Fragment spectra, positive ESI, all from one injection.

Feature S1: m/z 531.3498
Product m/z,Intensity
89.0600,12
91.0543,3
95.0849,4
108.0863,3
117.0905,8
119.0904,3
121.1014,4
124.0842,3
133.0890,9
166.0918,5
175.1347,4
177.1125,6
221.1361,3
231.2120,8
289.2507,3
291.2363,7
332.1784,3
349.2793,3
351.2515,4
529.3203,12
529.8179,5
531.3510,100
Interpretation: Tentative composition C26H52NaO9+. Another ion of the same compound would help confirm this. Retention 4.4 min.

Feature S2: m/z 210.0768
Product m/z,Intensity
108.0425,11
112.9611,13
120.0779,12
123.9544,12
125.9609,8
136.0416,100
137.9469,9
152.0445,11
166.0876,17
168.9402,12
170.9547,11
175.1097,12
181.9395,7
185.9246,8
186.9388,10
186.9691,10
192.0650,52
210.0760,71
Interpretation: C10H12NO4+; most likely C10H11NO4 as [M+H]+. No structure assigned. Some main peaks are unassigned, so the spectrum may be mixed. Retention 1.3 min.

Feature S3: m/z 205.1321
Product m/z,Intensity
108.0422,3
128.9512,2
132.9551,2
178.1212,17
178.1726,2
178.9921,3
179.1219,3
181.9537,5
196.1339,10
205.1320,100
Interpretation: Tentative composition C10H18N2NaO+. This scan alone may not settle the call. Retention 1.3 min.

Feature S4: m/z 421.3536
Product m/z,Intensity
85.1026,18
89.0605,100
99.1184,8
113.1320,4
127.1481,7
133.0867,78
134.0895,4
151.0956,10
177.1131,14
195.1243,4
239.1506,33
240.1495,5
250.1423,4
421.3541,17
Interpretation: C23H49O6+; most likely C23H48O6 as [M+H]+. No structure assigned. Likely class: Organooxygen compounds. This scan alone may not settle the call. Retention 5.2 min.
Annotated peaks: 113.1320 C8H17+; 127.1481 C9H19+; 151.0956 C6H15O4+; 421.3541 C23H49O6+ (precursor)
Chance of each structure for C23H48O6 [M+H]+: 2-[2-[2-[2-(2-tridecoxyethoxy)ethoxy]ethoxy]ethoxy]ethanol, CCCCCCCCCCCCCOCCOCCOCCOCCOCCO, p=44%; not listed, p=56%

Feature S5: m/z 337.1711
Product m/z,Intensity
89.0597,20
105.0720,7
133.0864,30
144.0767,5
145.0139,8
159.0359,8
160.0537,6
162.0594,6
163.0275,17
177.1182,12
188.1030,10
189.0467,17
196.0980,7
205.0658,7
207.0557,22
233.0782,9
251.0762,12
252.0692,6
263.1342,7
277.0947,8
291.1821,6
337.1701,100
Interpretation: Low-mass fragments fit 133.0864 C6H13O3+, 89.0597 C4H9O2+. Often a marker: 133.0864 (polyethylene glycol unit), 89.0597 (polyethylene glycol unit); isomers are possible. Retention 2.3 min.

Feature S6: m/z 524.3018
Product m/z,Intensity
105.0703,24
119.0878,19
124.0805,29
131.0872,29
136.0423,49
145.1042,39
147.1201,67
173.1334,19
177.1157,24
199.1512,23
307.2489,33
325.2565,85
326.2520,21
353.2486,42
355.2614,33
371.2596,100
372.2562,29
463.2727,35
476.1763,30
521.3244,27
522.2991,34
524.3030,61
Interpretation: Formula candidates: C28H46NO6S+, score 0.48. Low-mass fragments fit 173.1334 C13H17+, 105.0703 C8H9+. Retention 3.8 min.

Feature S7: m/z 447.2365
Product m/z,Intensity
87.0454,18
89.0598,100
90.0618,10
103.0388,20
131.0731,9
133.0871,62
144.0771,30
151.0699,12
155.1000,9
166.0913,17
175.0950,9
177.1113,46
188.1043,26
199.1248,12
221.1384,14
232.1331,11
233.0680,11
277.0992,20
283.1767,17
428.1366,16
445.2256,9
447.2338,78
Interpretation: Tentative composition C25H35O7+. Retention 2.5 min.
Annotated peaks: 103.0388 C4H7O3+; 447.2338 C25H35O7+ (precursor)

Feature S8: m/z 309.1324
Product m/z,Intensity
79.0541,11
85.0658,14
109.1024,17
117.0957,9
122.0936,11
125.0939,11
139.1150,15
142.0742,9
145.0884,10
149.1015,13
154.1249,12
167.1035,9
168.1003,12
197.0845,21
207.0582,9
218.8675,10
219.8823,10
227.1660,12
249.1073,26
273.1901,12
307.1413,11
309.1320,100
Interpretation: Tentative composition C14H22NaO6+. This scan alone may not settle the call. Retention 3.1 min.

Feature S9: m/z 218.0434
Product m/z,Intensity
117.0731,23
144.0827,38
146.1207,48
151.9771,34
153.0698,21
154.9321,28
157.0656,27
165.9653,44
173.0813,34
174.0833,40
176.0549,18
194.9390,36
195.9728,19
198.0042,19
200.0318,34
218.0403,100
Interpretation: Composition C9H9NNaO4+; not identified further. Another ion of the same compound would help confirm this. Retention 0.6 min.

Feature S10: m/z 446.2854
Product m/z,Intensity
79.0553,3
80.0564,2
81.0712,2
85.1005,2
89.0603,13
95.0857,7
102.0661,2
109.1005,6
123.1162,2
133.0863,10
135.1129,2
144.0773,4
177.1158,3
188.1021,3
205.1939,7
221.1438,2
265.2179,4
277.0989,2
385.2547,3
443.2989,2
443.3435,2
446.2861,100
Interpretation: Low-mass fragments fit 133.0863 C6H13O3+, 123.1162 C9H15+, 109.1005 C8H13+, 95.0857 C7H11+, 89.0603 C4H9O2+, 85.1005 C6H13+. Often a marker: 133.0863 (polyethylene glycol unit), 89.0603 (polyethylene glycol unit); isomers are possible. Retention 4.5 min.

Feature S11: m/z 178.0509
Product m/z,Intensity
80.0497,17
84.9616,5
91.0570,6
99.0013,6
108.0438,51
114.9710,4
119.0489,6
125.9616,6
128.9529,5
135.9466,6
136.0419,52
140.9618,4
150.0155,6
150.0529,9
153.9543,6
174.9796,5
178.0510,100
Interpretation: Tentative composition C9H8NO3+. This scan alone may not settle the call. Retention 0.7 min.

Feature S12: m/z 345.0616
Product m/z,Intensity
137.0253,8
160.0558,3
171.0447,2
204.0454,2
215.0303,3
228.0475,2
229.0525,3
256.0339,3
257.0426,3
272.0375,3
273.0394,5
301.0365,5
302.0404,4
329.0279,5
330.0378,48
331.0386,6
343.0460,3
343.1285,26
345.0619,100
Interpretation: C17H13O8+; most likely C17H12O8 as [M+H]+. No structure assigned. Likely class: Flavonoids. Retention 3.3 min.
Annotated peaks: 171.0447 C11H7O2+; 257.0426 C14H9O5+ loss of C3H4O3; 273.0394 C14H9O6+ loss of C3H4O2; 329.0279 C16H9O8+ loss of CH4; 330.0378 C16H10O8+•; 345.0619 C17H13O8+ (precursor)
Chance of each structure for C17H12O8 [M+H]+: 5,3',4'-Trihydroxy-3-methoxy-6,7-methylenedioxyflavone, COc1c(-c2ccc(O)c(O)c2)oc2cc3c(c(O)c2c1=O)OCO3, p=5%; COc1cc2c(=O)oc3c(OC)c(O)cc4c(=O)oc(c1OC)c2c34, p=3%; COc1c(-c2ccc(O)c(O)c2)oc2c3oc(c3O)c(OC)c2c1=O, p=3%; not listed, p=89%

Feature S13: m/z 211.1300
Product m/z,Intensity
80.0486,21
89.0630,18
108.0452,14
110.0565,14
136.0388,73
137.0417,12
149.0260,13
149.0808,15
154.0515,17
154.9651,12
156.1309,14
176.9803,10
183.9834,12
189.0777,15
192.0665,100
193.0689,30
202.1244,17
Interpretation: Unknown. Retention 1.5 min.

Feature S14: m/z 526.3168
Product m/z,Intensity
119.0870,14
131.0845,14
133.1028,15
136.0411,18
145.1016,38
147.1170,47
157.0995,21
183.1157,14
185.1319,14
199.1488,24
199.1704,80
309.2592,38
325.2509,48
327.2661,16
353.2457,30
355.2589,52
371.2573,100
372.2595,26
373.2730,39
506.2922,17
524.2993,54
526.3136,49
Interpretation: Low-mass fragments fit 147.1170 C11H15+, 145.1016 C11H13+. Retention 3.8 min.

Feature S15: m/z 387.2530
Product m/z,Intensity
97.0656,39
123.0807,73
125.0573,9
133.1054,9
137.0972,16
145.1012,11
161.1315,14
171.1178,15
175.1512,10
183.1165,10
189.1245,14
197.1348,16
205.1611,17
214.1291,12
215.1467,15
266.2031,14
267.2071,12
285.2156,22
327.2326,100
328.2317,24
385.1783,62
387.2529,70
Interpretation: [M+H]+ of C24H34O4; probably Medroxyprogesterone acetate, CC(=O)OC1(C(C)=O)CCC2C3CC(C)C4=CC(=O)CCC4(C)C3CCC21C or a near isomer. Likely class: Steroids and steroid derivatives. Retention 4.0 min.
Annotated peaks: 97.0656 C6H9O+; 123.0807 C8H11O+; 145.1012 C11H13+; 161.1315 C12H17+; 183.1165 C14H15+; 266.2031 C20H26+•; 327.2326 C22H31O2+ loss of C2H4O2; 387.2529 C24H35O4+ (precursor)
Chance of each structure for C24H34O4 [M+H]+: Medroxyprogesterone acetate, CC(=O)OC1(C(C)=O)CCC2C3CC(C)C4=CC(=O)CCC4(C)C3CCC21C, p=41%; CC(=O)OC1(C(C)=O)CCC2C3CCC4=C(C)C(=O)CCC4(C)C3CCC21C, p=11%; CC(=O)OC1(C(C)=O)CCC2C3CCC4=CC(=O)CC(C)C4(C)C3CCC21C, p=7%; CC(=O)OC1(C)C(=O)CCC2C3CC(C)C4=CC(=O)CCC4(C)C3CCC21C, p=5%; not listed, p=36%

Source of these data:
Species: Homo sapiens
Instrument: maXis
Extract: 90% ethanol
Material: feces (swab extract)
Study: AMG 500 09202016
Repository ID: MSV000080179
